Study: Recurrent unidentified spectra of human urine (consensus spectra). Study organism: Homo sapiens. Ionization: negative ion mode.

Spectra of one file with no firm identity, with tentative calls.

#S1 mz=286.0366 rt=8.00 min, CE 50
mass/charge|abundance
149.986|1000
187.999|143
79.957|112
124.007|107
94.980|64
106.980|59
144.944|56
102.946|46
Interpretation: Tentative composition C14H8NO6-. A better scan would help confirm this. Much of the strong signal is not assigned to this ion.

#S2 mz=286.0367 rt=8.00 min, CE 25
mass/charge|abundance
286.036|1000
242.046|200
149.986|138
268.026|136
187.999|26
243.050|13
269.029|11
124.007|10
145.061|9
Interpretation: C14H8NO6-; most likely C14H9NO6 as [M-H]-. No structure assigned. A better scan would help confirm this.
Peak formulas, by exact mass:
m/z 242.046 C13H8NO4- loss of CO2
m/z 286.036 precursor

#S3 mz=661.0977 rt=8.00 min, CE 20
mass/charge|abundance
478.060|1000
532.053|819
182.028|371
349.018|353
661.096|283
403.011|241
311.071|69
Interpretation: Mass differences fit C5H7NO3 to 532.053. Ranked ion formulas (unconfirmed): C29H26O16P- (100% of fragment height). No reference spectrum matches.

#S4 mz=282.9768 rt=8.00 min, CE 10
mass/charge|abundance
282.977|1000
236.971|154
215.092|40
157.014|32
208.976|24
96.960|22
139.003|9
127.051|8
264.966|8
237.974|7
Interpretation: Mass differences fit CH2O2 to 236.971, C2H2O3 to 208.976. Ranked ion formulas (unconfirmed): C7H7O10S- (71% of fragment height). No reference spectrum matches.

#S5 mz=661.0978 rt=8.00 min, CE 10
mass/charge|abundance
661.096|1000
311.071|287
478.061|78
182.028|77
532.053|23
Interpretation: Ranked ion formulas (unconfirmed): C29H26O16P- (100% of fragment height). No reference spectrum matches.

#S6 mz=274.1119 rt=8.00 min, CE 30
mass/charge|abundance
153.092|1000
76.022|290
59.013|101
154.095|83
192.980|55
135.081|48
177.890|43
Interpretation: Tentative composition C12H20NO4S-.
Peak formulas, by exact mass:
m/z 59.013 C2H3O2-
m/z 76.022 C2H6NS- loss of C10H14O4
m/z 135.081 C9H11O- loss of C3H9NO3S
m/z 153.092 C9H13O2- loss of C3H7NO2S

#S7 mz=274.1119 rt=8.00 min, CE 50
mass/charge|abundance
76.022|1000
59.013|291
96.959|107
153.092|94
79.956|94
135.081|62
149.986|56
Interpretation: Tentative composition C12H20NO4S-. A better scan would help confirm this.
Peak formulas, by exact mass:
m/z 59.013 C2H3O2-
m/z 76.022 C2H6NS- loss of C10H14O4
m/z 96.959 HO4S- loss of C12H19N
m/z 135.081 C9H11O- loss of C3H9NO3S
m/z 149.986 C3H4NO4S- loss of C9H16
m/z 153.092 C9H13O2- loss of C3H7NO2S

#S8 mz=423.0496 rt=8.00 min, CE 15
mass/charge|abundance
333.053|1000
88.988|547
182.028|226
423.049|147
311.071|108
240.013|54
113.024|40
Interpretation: Ranked ion formulas (unconfirmed): C21H15N2O4S2- (97% of fragment height). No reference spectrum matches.

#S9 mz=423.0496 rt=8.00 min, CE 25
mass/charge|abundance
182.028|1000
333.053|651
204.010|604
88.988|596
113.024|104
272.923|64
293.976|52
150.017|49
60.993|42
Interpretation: Fragments with one fitting formula: 113.024 C5H5O3-. Ranked ion formulas (unconfirmed): C17H15N2O9S- (91% of fragment height). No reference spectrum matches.

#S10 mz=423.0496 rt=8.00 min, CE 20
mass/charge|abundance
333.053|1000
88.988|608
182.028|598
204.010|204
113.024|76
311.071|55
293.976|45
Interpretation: Fragments with one fitting formula: 113.024 C5H5O3-. Ranked ion formulas (unconfirmed): C17H15N2O9S- (90% of fragment height); C21H15N2O4S2- (91% of fragment height). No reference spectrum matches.

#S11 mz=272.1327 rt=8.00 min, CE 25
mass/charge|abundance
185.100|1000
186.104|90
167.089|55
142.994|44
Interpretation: Tentative composition C13H22NO3S-.
Peak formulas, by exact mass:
m/z 167.089 C10H15S- loss of C3H7NO3
m/z 185.100 C10H17OS- loss of C3H5NO2

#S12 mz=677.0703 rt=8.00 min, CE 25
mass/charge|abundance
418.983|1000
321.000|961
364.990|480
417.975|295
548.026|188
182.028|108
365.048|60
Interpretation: Mass differences fit C5H7NO3 to 548.026. Ranked ion formulas (unconfirmed): C32H22O15P- (100% of fragment height). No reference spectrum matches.

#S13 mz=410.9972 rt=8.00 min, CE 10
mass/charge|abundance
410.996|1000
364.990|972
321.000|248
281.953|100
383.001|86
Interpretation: Mass differences fit CH2O2 to 364.990, C5H7NO3 to 281.953. Ranked ion formulas (unconfirmed): C15H11N2O8S2- (82% of fragment height). If C15H11N2O8S2-: fragment formulas: 383.001 C14H11N2O7S2-, 364.990 C14H9N2O6S2-, 321.000 C13H9N2O4S2-. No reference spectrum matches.

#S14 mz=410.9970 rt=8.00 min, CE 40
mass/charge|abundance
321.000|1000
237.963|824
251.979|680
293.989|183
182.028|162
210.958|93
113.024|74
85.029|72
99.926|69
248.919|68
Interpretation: Fragments with one fitting formula: 113.024 C5H5O3-, 85.029 C4H5O2-. Formula: undetermined. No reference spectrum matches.

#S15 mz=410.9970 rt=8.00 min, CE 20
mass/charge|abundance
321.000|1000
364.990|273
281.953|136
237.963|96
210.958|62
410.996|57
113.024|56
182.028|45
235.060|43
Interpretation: Mass differences fit CH2O2 to 364.990, C5H7NO3 to 281.953. Fragments with one fitting formula: 113.024 C5H5O3-. Formula: undetermined. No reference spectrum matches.

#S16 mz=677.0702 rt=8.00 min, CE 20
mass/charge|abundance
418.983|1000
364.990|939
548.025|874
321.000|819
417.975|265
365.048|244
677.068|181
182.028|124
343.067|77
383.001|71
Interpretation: Mass differences fit C5H7NO3 to 548.025. Ranked ion formulas (unconfirmed): C32H22O15P- (100% of fragment height). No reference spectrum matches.

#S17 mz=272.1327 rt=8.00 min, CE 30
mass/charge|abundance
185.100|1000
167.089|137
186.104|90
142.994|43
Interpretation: Tentative composition C13H22NO3S-.
Peak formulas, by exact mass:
m/z 167.089 C10H15S- loss of C3H7NO3
m/z 185.100 C10H17OS- loss of C3H5NO2

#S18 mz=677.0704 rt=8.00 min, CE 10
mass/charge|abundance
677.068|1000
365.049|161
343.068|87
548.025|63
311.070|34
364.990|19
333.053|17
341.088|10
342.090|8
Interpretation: Mass differences fit C5H7NO3 to 548.025. Ranked ion formulas (unconfirmed): C32H22O15P- (100% of fragment height). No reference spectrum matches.

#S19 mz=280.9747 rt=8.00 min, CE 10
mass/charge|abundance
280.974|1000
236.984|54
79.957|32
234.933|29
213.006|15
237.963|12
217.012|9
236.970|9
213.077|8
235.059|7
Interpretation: Mass differences fit CO2 to 236.984, C2H6O to 234.933. Formula: undetermined. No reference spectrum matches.

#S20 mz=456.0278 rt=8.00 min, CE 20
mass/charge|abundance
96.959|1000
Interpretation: Likely inorganic or metal-containing ion. A better scan would help confirm this.

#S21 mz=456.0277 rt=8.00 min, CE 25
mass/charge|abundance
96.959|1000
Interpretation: Likely inorganic or metal-containing ion.

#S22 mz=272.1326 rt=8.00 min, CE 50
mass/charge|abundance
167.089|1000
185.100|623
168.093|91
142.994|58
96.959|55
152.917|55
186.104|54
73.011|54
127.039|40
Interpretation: Tentative composition C13H22NO3S-.
Peak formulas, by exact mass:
m/z 73.011 C3H5S- loss of C10H17NO3
m/z 127.039 C6H7O3- loss of C7H15NS
m/z 167.089 C10H15S- loss of C3H7NO3
m/z 185.100 C10H17OS- loss of C3H5NO2

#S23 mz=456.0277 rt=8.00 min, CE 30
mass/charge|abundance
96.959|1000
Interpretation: Likely inorganic or metal-containing ion.

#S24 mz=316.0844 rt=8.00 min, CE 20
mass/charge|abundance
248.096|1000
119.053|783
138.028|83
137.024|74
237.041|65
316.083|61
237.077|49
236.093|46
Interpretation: C11H19NNaO6S-; most likely C10H19NO4S as [M-H+HCOONa]-. No structure assigned. Class: Carboxylic acids and derivatives. Another ion of the same compound would help confirm this.
Peak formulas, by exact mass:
m/z 119.053 C5H11OS- loss of C6H8NNaO5
m/z 137.024 C7H5O3- loss of C4H14NNaO3S
m/z 237.041 C6H14NaO6S- loss of C5H5N
m/z 248.096 C10H18NO4S- loss of CHNaO2
m/z 316.083 precursor

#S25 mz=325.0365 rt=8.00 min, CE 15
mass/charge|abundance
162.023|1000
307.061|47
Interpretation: Ranked ion formulas (unconfirmed): C11H10N4O6P- (88% of fragment height). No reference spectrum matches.

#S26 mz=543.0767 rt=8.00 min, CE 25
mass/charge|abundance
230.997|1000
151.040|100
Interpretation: Ranked ion formulas (unconfirmed): C21H23N2O11S2- (100% of fragment height). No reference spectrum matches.

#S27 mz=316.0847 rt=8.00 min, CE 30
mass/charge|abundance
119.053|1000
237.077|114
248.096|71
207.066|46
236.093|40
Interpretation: C11H19NNaO6S-; most likely C10H19NO4S as [M-H+HCOONa]-. No structure assigned. Class: Carboxylic acids and derivatives. Another ion of the same compound would help confirm this.
Peak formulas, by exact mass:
m/z 119.053 C5H11OS- loss of C6H8NNaO5
m/z 207.066 C11H11O4- loss of H8NNaO2S
m/z 248.096 C10H18NO4S- loss of CHNaO2

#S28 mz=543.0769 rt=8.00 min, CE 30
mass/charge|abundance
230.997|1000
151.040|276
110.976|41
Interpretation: Ranked ion formulas (unconfirmed): C21H23N2O11S2- (100% of fragment height). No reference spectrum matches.

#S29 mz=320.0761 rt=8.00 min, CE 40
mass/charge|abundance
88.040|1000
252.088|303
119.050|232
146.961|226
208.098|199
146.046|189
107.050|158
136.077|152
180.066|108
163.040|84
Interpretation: Fragments with one fitting formula: 88.040 C3H6NO2-. Formula: undetermined. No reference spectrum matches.

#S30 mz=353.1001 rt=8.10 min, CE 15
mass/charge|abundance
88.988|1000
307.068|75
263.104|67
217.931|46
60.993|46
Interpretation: Ranked ion formulas (unconfirmed): C15H17N2O8- (84% of fragment height). The first would be C15H18N2O8 as [M-H]-. If C15H17N2O8-: fragment formulas: 263.104 C13H15N2O4-, 88.988 C2HO4-, 60.993 CHO3-. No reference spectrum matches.
